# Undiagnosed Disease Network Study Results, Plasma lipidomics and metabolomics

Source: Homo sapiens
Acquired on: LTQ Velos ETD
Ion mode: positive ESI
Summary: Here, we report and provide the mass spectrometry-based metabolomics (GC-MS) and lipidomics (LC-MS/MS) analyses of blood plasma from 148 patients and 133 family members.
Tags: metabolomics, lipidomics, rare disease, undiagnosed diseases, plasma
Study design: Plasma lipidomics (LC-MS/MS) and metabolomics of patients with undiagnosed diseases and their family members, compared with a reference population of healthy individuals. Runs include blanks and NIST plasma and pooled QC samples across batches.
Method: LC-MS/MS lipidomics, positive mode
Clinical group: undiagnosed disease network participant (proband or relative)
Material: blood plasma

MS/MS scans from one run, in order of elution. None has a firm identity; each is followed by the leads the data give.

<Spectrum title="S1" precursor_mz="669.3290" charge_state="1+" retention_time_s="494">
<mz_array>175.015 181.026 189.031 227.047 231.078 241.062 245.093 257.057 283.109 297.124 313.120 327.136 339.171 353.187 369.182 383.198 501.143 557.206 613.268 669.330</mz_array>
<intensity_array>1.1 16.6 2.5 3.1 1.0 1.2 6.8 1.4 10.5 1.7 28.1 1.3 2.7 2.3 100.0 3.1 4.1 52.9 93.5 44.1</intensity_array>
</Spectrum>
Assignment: Losses from the precursor: C4H8 to 613.268. Ranked ion formulas (unconfirmed): C34H55O9P2+ 0.25. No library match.

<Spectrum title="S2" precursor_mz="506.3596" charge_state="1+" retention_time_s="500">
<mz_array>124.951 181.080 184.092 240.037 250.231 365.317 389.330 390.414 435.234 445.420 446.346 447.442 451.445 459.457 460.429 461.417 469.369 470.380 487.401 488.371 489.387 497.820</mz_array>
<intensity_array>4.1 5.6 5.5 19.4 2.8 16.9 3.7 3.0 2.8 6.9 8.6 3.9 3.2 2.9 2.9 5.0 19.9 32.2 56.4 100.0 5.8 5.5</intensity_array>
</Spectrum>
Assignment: Ion formula C26H53NO6P+; adduct and structure open. This scan alone may not settle the call. Much of the strong signal is not assigned to this ion.

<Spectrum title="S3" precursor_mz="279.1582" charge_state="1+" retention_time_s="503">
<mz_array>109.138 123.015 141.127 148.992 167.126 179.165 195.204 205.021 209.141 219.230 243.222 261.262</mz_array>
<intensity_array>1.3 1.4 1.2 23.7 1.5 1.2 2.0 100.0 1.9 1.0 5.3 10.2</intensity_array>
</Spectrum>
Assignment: Ion formula C16H23O4+; adduct and structure open. This scan alone may not settle the call. Much of the strong signal is not assigned to this ion.

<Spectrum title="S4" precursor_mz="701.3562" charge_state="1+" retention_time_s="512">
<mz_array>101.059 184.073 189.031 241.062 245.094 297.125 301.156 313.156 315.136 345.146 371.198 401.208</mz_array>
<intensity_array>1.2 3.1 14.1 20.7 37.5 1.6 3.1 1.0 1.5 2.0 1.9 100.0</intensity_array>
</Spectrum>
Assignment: Ion formula probably C35H59O10P2+. Confidence 0.75.
Fragment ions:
m/z 189.031 C7H10O4P+
m/z 241.062 C11H14O4P+
m/z 245.094 C11H18O4P+
m/z 401.208 C20H34O6P+

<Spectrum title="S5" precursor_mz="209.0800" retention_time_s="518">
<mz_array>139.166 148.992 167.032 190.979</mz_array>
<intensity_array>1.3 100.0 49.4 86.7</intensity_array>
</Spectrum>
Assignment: Ion formula probably C11H13O4+. Much of the strong signal is not assigned to this ion.

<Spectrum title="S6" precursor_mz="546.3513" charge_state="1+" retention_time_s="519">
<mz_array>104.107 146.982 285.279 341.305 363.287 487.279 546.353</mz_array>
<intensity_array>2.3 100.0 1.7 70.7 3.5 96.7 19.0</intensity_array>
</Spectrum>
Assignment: Probably LPC 18:0, C26H54NO7P, as [M+Na]+. Confidence 0.74.
Fragment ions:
m/z 146.982 C2H5NaO4P+
m/z 341.305 C21H41O3+
m/z 487.279 C23H45NaO7P+ (loss of C3H9N)
m/z 546.353 C26H54NNaO7P+ (precursor)

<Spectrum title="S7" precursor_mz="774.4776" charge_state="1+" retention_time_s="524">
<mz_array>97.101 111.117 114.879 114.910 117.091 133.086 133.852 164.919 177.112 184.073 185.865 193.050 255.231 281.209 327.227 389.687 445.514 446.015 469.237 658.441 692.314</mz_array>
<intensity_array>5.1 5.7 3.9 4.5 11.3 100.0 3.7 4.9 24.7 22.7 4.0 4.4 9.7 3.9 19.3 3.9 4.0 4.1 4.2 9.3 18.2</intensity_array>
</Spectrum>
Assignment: Low-mass fragments fit 133.086 C6H13O3+, 117.091 C6H13O2+, 111.117 C8H15+, 97.101 C7H13+. Formula: undetermined. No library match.

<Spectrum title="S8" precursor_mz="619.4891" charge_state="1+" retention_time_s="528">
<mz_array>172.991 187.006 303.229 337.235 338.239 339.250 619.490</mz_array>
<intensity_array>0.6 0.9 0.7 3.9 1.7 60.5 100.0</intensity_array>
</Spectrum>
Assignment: Ion formula probably C36H68NaO6+. Confidence 0.72.
Fragment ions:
m/z 337.235 C18H34NaO4+
m/z 339.250 C18H36NaO4+
m/z 619.490 C36H68NaO6+ (precursor)

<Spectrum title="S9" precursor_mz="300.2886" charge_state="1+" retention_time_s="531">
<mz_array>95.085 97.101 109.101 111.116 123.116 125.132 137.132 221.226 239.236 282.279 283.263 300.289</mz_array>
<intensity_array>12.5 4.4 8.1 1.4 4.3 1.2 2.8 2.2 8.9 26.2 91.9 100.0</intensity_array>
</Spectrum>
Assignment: Likely Palmitoylethanolamide, CCCCCCCCCCCCCCCC(=O)NCCO or a close isomer (C18H37NO2, [M+H]+). Likely class: Organonitrogen compounds. Confidence 0.75.
Fragment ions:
m/z 95.085 C7H11+
m/z 97.101 C7H13+
m/z 109.101 C8H13+ (loss of C10H25NO2)
m/z 123.116 C9H15+ (loss of C9H23NO2)
m/z 239.236 C16H31O+ (loss of C2H7NO)
m/z 282.279 C18H36NO+ (loss of H2O)
m/z 283.263 C18H35O2+ (loss of NH3)
m/z 300.289 C18H38NO2+ (precursor)
Candidates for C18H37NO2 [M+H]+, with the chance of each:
Palmitoylethanolamide, CCCCCCCCCCCCCCCC(=O)NCCO: 0.75
2-aminoethyl hexadecanoate, CCCCCCCCCCCCCCCC(=O)OCCN: 0.04
other: 0.21

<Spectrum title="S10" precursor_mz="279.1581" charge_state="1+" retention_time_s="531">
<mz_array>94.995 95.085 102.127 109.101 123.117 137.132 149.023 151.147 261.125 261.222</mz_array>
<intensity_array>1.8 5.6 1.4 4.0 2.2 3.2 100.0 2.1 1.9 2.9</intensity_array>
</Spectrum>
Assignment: Tentatively Dibutyl phthalate, CCCCOC(=O)c1ccccc1C(=O)OCCCC or a related isomer (C16H22O4, [M+H]+). Likely class: Benzene and substituted derivatives. Confidence 0.52.
Fragment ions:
m/z 95.085 C7H11+ (loss of C9H12O4)
m/z 149.023 C8H5O3+ (loss of C8H18O)
Candidates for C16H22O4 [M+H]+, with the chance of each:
Dibutyl phthalate, CCCCOC(=O)c1ccccc1C(=O)OCCCC: 0.52
Diisobutyl phthalate, CC(C)COC(=O)c1ccccc1C(=O)OCC(C)C: 0.07
MEHP, CCCCC(CC)COC(=O)c1ccccc1C(=O)O: 0.05
other: 0.36

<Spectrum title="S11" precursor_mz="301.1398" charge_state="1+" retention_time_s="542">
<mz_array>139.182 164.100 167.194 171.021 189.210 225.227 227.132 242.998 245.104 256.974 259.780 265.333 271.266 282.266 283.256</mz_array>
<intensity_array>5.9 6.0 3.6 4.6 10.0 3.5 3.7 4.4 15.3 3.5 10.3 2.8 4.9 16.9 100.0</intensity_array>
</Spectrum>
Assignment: Ion formula probably C16H22NaO4+. This scan alone may not settle the call.

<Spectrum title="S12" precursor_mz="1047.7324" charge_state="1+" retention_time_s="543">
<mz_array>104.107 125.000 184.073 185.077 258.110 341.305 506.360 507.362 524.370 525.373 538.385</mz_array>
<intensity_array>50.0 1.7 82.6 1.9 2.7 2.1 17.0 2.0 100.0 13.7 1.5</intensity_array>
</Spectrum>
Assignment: Ion formula C52H109N2O14P2+; adduct and structure open. Likely class: Glycerophospholipids. Confidence 0.99.
Fragment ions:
m/z 104.107 C5H14NO+
m/z 184.073 C5H15NO4P+

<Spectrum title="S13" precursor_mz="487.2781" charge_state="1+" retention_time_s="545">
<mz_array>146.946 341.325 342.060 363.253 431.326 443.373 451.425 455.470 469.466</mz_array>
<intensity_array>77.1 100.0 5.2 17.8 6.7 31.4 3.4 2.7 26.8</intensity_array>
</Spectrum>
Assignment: Ion formula probably C23H45NaO7P+. This scan alone may not settle the call.

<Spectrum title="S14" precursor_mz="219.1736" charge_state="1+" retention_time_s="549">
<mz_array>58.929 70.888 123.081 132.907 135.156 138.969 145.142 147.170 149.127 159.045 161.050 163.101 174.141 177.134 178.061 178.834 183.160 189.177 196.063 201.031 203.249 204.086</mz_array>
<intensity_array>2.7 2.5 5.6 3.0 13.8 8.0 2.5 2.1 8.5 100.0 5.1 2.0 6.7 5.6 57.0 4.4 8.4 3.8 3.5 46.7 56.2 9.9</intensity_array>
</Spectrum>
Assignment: Ion formula probably C15H23O+. This scan alone may not settle the call. Much of the strong signal is not assigned to this ion.

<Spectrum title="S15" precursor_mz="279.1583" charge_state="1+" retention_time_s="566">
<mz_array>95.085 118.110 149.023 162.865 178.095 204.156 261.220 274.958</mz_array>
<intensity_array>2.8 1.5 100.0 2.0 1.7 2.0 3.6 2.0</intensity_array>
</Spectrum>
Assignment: Tentatively Dibutyl phthalate, CCCCOC(=O)c1ccccc1C(=O)OCCCC or a related isomer (C16H22O4, [M+H]+). Likely class: Benzene and substituted derivatives. Confidence 0.51.
Fragment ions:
m/z 149.023 C8H5O3+ (loss of C8H18O)
Candidates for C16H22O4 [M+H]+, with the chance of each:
Dibutyl phthalate, CCCCOC(=O)c1ccccc1C(=O)OCCCC: 0.51
Diisobutyl phthalate, CC(C)COC(=O)c1ccccc1C(=O)OCC(C)C: 0.07
MEHP, CCCCC(CC)COC(=O)c1ccccc1C(=O)O: 0.05
other: 0.37

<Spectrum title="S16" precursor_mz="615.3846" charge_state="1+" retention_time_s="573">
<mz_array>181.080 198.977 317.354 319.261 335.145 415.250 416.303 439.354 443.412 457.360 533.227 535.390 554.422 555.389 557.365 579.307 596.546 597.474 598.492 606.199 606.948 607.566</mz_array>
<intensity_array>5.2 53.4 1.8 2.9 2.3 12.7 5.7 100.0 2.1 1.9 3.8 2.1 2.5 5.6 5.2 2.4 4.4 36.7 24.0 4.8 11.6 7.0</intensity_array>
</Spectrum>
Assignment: Ion formula probably C34H56NaO8+.

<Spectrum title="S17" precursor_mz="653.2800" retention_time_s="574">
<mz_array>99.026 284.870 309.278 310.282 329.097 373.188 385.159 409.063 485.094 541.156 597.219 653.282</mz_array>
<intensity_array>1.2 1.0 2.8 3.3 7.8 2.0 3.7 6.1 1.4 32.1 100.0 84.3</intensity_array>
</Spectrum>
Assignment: Losses from the precursor: C4H8 to 597.219. Ranked ion formulas (unconfirmed): C36H42N2NaO8+ 0.12. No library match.

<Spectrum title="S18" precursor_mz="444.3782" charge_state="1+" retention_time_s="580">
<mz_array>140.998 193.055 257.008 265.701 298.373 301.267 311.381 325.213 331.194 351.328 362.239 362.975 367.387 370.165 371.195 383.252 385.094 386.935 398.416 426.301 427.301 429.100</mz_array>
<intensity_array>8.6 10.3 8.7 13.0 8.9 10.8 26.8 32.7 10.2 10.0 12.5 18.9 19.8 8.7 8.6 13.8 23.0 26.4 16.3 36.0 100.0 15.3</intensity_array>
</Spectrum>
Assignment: Ion formula probably C24H50N3O4+. This scan alone may not settle the call. Much of the strong signal is not assigned to this ion.

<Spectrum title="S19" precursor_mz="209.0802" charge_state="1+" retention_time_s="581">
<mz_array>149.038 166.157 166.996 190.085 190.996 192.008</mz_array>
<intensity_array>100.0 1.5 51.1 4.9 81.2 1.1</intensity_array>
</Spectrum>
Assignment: Likely siloxane background ion. This scan alone may not settle the call. Confidence 0.93.

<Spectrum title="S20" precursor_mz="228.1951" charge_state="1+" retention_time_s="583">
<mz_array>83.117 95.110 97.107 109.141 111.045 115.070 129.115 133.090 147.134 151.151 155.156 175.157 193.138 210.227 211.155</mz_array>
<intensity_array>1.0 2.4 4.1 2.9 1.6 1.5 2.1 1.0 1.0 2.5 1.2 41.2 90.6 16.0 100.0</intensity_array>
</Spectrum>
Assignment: Ion formula probably C13H26NO2+.

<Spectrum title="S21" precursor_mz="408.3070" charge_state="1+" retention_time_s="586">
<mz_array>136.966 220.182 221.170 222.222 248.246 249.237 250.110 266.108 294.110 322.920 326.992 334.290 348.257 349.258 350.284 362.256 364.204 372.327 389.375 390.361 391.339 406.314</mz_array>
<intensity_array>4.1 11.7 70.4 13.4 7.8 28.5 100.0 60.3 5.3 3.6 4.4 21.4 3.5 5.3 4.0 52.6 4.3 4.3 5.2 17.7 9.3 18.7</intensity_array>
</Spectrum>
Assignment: Ion formula probably C22H43NNaO4+. Another ion of the same compound would help confirm this. Much of the strong signal is not assigned to this ion.

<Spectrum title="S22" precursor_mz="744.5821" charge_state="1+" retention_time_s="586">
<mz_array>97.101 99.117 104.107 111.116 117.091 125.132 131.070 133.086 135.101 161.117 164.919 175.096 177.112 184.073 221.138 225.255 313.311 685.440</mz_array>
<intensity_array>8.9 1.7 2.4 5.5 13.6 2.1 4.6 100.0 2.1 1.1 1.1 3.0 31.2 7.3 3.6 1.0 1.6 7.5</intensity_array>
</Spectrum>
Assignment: Ion formula probably C38H82NO12+. This scan alone may not settle the call. Confidence 0.67.
Fragment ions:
m/z 97.101 C7H13+
m/z 111.116 C8H15+
m/z 117.091 C6H13O2+
m/z 131.070 C6H11O3+
m/z 133.086 C6H13O3+
m/z 177.112 C8H17O4+
Candidates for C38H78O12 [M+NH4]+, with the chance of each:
CCCCCCCCCCCCCCCCOCCOCCOCCOCCOCCOCCOCCOCCOCCOCCOCCO: 0.38
other: 0.62
